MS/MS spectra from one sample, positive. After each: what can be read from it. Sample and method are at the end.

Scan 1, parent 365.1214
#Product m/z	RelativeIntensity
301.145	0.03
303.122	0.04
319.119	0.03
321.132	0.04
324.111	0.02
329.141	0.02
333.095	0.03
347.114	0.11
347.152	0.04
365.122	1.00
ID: Best ion formula, uncertain: C18H21O8+. A better scan would help confirm this. RT = 39 s

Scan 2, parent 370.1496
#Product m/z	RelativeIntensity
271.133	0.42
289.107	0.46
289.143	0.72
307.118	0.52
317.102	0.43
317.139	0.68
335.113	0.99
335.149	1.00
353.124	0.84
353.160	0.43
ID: C17H24NO8+; most likely C17H20O8 as [M+NH4]+. No structure assigned. RT = 44 s.
Peak assignments: m/z 335.113 C17H19O7+ (H2O + NH3 lost) | m/z 317.102 C17H17O6+ (2 H2O + NH3 lost) | m/z 307.118 C16H19O6+ (CH5NO2 lost) | m/z 289.107 C16H17O5+ (CH7NO3 lost)

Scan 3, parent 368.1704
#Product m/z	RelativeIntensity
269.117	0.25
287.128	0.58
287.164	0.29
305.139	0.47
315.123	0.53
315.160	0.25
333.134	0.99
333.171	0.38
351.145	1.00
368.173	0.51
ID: Precursor loses H2O + NH3 to 333.134. Formula: undetermined. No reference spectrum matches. RT = 50 s

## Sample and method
Source given for the study: environmental samples
Instrument: Q Exactive
Material: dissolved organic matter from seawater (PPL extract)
Extract: solid phase extraction (PPL), methanol
Method: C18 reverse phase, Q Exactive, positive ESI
Study: Lab ETNP 2017 and 2018
Tags: DOM, marine metabolomes
Repository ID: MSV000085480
